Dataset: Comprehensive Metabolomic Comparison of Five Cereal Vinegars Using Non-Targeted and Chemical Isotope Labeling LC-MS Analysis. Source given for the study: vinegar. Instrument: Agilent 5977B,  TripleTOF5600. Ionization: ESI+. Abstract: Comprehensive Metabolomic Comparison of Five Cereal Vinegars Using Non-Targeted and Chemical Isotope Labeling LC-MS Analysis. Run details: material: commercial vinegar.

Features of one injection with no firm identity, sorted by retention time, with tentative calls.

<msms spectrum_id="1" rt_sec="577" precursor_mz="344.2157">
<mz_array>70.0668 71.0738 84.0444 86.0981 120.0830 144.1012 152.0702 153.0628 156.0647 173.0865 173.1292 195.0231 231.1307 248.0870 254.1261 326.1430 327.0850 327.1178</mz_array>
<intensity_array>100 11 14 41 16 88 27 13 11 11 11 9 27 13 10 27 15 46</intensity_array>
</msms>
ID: Low-mass fragments fit 84.0444 C4H6NO+.

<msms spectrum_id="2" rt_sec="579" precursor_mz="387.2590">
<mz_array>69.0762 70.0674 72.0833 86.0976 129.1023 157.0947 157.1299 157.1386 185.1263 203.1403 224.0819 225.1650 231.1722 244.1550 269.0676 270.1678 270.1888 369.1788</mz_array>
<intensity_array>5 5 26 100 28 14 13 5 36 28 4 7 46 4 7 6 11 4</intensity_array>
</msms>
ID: C18H35N4O5+; most likely C18H34N4O5 as [M+H]+. No structure assigned. Confidence 0.76.
Annotated peaks: 244.1550 C12H22NO4+ | 203.1403 C9H19N2O3+ | 129.1023 C6H13N2O+ | 86.0976 C5H12N+

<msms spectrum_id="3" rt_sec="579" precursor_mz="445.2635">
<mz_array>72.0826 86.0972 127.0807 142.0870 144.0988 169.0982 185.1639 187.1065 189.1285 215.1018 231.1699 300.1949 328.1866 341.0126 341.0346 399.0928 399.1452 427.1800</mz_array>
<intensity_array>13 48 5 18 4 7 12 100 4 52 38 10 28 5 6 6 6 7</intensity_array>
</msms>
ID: C20H37N4O7+; most likely C20H36N4O7 as [M+H]+. No structure assigned. Class: Polypeptides. Confidence 0.97.
Annotated peaks: 328.1866 C15H26N3O5+ | 300.1949 C19H26NO2+ | 231.1699 C11H23N2O3+ | 215.1018 C9H15N2O4+ | 189.1285 C13H17O+ | 185.1639 C10H21N2O+ | 169.0982 C8H13N2O2+ | 142.0870 C7H12NO2+ | 86.0972 C5H12N+

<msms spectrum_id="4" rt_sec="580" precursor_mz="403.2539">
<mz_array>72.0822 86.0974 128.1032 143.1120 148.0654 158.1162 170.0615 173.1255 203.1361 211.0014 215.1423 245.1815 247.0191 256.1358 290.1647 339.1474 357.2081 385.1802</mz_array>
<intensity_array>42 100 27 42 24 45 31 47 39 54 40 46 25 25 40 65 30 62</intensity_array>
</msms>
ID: Low-mass fragments fit 86.0974 C5H12N+.

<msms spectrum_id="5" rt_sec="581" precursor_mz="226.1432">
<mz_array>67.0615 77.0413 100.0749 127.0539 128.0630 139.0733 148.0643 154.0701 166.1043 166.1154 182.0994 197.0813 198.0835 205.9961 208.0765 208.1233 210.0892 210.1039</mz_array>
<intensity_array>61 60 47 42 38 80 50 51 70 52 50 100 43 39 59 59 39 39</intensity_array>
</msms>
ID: Ion formula probably C12H20NO3+. Some main peaks are unassigned, so the spectrum may be mixed.

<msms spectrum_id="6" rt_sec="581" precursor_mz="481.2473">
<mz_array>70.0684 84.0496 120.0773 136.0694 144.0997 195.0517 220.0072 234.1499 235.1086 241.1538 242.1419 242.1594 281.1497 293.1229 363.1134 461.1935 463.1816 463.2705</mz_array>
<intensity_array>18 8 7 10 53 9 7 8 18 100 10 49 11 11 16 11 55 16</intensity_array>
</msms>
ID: C22H34N5O7+; most likely C22H33N5O7 as [M+H]+. No structure assigned. The selected precursor is its M+1 isotope peak. Confidence 0.83.

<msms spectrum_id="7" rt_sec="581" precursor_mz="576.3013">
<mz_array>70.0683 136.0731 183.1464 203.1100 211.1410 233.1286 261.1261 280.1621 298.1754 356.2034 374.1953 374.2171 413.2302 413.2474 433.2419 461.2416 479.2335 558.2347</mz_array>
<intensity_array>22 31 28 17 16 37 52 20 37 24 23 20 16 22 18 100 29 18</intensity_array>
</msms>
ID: C28H42N5O8+; most likely C28H41N5O8 as [M+H]+. No structure assigned. Class: Polypeptides. This scan alone may not settle the call. Confidence 0.93.
Annotated peaks: 461.2416 C23H33N4O6+ | 374.1953 C21H28NO5+ | 298.1754 C14H24N3O4+ | 280.1621 C9H22N5O5+ | 233.1286 C13H17N2O2+ | 211.1410 C6H19N4O4+

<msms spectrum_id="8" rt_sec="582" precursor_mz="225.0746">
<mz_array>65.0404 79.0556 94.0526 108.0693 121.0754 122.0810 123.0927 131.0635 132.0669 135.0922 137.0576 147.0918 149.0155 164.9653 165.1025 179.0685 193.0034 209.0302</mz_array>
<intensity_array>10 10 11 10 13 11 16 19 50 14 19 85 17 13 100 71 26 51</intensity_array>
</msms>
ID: Ion formula probably C11H13O5+. The call may need more than this one scan. Some main peaks are unassigned, so the spectrum may be mixed.

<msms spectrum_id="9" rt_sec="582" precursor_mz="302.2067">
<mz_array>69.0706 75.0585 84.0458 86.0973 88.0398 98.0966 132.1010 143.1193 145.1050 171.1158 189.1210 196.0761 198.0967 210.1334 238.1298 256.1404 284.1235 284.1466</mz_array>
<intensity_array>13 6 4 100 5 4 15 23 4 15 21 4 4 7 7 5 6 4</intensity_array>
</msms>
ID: C14H28N3O4+; most likely C14H27N3O4 as [M+H]+. No structure assigned. This scan alone may not settle the call. Confidence 0.86.
Annotated peaks: 171.1158 C13H15+ | 132.1010 C6H14NO2+ | 98.0966 C6H12N+ | 88.0398 C3H6NO2+ | 86.0973 C5H12N+ | 69.0706 C5H9+
Possible structures for C14H27N3O4 [M+H]+ (probability): Gly-Ile-Ile, CCC(C)C(NC(=O)C(NC(=O)CN)C(C)CC)C(=O)O, p=0.14 | Gly-Leu-Ile, CCC(C)C(NC(=O)C(CC(C)C)NC(=O)CN)C(=O)O, p=0.04 | Gly-Ile-Leu, CCC(C)C(NC(=O)CN)C(=O)NC(CC(C)C)C(=O)O, p=0.03 | not listed, p=0.79

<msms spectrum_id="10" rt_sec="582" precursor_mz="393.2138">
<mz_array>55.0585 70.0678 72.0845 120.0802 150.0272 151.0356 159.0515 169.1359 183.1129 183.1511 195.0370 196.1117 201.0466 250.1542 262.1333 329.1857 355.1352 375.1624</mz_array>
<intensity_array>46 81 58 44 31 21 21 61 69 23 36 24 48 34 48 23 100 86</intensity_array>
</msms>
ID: Ion formula probably C19H29N4O5+. This scan alone may not settle the call.

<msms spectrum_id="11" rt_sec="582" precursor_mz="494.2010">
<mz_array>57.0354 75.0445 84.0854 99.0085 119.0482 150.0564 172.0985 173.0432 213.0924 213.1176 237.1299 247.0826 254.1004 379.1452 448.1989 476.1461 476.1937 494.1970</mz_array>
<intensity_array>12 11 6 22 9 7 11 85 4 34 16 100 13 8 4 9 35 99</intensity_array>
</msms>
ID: Precursor loses H2O to 476.1937. Low-mass fragments fit 99.0085 C4H3O3+, 75.0445 C3H7O2+.

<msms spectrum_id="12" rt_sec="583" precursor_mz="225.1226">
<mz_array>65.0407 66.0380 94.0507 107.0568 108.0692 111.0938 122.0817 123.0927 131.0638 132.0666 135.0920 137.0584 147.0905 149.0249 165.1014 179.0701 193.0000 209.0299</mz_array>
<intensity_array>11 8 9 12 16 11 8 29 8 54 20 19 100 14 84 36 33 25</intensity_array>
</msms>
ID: Ion formula probably C11H17N2O3+. The call may need more than this one scan. Confidence 0.77.
Annotated peaks: 179.0701 C10H11O3+ | 165.1014 C9H13N2O+ | 135.0920 C8H11N2+ | 132.0666 C5H10NO3+ | 123.0927 C7H11N2+ | 122.0817 C4H12NO3+ | 108.0692 C6H8N2+• | 94.0507 C2H8NO3+

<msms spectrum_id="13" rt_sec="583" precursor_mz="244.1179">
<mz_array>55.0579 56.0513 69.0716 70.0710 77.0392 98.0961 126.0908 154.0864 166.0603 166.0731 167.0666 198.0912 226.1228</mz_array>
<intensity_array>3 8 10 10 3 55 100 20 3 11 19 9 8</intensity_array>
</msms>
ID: Ion formula probably C11H18NO5+. This ion alone may not settle the call. Confidence 0.76.
Annotated peaks: 154.0864 C8H12NO2+

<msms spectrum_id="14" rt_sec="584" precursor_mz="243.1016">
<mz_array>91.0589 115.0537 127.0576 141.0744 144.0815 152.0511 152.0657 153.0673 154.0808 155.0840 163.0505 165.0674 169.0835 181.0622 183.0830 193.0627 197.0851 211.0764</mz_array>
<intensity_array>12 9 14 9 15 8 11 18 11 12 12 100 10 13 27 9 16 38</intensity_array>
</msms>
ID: Composition C15H15O3+; not identified further. Some main peaks are unassigned, so the spectrum may be mixed.

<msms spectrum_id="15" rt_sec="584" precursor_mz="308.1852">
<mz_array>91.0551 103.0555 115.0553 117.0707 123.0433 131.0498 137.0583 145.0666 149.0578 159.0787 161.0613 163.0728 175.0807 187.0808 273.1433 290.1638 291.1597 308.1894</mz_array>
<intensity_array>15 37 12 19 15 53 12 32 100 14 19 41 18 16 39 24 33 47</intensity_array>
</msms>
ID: Precursor loses NH3 to 291.1597. Low-mass fragments fit 117.0707 C9H9+, 115.0553 C9H7+, 91.0551 C7H7+.

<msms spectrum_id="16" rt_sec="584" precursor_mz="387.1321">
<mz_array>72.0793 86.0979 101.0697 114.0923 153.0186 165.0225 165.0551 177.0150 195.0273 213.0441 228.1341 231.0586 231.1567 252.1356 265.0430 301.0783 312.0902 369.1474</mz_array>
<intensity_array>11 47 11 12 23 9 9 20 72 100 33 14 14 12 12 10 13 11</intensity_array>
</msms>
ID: Low-mass fragments fit 114.0923 C6H12NO+.

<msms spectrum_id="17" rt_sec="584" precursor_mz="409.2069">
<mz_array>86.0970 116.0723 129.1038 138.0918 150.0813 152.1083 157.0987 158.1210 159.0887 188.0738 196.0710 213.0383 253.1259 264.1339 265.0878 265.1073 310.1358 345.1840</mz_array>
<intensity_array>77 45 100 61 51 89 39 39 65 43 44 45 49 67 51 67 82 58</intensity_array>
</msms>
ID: Low-mass fragments fit 86.0970 C5H12N+.

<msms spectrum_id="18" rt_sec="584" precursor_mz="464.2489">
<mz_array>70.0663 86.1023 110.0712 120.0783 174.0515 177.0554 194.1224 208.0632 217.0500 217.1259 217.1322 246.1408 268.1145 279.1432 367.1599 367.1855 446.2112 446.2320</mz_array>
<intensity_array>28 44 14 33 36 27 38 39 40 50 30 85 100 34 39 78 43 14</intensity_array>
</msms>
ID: C20H35N5NaO6+; most likely C20H35N5O6 as [M+Na]+. No structure assigned. This ion alone may not settle the call. Confidence 0.89.
Annotated peaks: 279.1432 C11H20N4NaO3+ | 217.1259 C6H18N4NaO3+ | 177.0554 C10H9O3+ | 120.0783 C6H11NNa+ | 110.0712 C5H8N3+ | 70.0663 C4H8N+

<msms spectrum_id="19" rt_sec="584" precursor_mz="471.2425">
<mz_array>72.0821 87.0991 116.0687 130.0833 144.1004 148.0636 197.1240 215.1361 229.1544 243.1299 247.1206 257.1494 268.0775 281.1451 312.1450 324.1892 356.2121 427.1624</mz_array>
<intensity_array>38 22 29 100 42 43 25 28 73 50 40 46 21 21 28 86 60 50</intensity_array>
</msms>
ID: Ion formula probably C21H35N4O8+. The call may need more than this one scan. Confidence 0.57.
Annotated peaks: 312.1450 C15H22NO6+ | 281.1451 C9H21N4O6+ | 268.0775 C7H14N3O8+ | 257.1494 C12H21N2O4+ | 243.1299 C6H19N4O6+ | 229.1544 C11H21N2O3+ | 197.1240 C5H17N4O4+ | 148.0636 C8H8N2O+•

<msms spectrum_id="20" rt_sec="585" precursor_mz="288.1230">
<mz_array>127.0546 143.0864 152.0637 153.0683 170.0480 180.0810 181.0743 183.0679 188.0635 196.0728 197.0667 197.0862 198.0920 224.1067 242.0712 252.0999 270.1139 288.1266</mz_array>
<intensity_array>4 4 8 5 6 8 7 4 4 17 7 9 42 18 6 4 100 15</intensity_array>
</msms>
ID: C16H18NO4+; most likely C16H17NO4 as [M+H]+. No structure assigned. Confidence 0.83.
Annotated peaks: 288.1266 precursor | 270.1139 C16H16NO3+ | 224.1067 C15H14NO+ | 198.0920 C13H12NO+ | 196.0728 C10H12O4+• | 180.0810 C13H10N+

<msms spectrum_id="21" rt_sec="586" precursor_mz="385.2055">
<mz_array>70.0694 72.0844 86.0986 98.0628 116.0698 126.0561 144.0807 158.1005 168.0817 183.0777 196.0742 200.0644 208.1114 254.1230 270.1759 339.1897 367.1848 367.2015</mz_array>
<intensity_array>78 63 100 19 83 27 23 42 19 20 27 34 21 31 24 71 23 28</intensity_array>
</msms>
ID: Low-mass fragments fit 144.0807 C10H10N+, 126.0561 C6H8NO2+, 116.0698 C5H10NO2+.

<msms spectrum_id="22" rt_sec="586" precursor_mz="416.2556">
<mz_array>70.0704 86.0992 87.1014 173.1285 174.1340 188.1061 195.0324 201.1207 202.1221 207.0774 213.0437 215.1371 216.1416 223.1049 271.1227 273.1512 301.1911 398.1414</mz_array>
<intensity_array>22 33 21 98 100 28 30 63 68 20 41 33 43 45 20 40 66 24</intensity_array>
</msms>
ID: Ion formula probably C19H35N4O6+. The selected precursor is its M+1 isotope peak.

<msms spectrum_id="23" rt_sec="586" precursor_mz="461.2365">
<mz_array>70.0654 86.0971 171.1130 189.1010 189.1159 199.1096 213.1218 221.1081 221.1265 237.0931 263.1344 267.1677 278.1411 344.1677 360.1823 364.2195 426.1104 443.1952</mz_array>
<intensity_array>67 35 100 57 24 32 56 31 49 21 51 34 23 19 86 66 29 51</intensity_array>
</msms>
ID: Low-mass fragments fit 86.0971 C5H12N+, 70.0654 C4H8N+.

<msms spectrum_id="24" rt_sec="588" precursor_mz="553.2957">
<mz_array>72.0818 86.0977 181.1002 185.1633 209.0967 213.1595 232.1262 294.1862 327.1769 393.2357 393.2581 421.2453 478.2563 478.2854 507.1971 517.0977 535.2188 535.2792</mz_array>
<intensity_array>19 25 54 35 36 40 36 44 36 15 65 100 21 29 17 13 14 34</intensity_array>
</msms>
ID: Ion formula probably C25H41N6O8+. Confidence 0.57.
Annotated peaks: 478.2563 C24H36N3O7+ | 421.2453 C21H33N4O5+ | 393.2581 C18H37N2O7+ | 393.2357 C16H33N4O7+ | 294.1862 C20H24NO+ | 232.1262 C18H16+• | 213.1595 C11H21N2O2+ | 209.0967 C15H13O+ | 181.1002 C14H13+ | 72.0818 C4H10N+
Possible structures for C25H40N6O8 [M+H]+ (probability): CCC(C)C(NC(=O)C1CCCN1C(=O)C1CCC(=O)N1)C(=O)NC(C(=O)NC(CC(=O)O)C(N)=O)C(C)C (in silico), p=0.11 | not listed, p=0.89

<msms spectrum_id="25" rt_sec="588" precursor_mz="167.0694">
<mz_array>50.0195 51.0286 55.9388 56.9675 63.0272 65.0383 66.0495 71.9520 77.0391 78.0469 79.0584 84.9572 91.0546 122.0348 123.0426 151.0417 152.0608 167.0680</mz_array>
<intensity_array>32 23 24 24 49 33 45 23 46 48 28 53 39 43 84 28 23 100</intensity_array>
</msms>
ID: Low-mass fragments fit 91.0546 C7H7+, 77.0391 C6H5+, 65.0383 C5H5+.
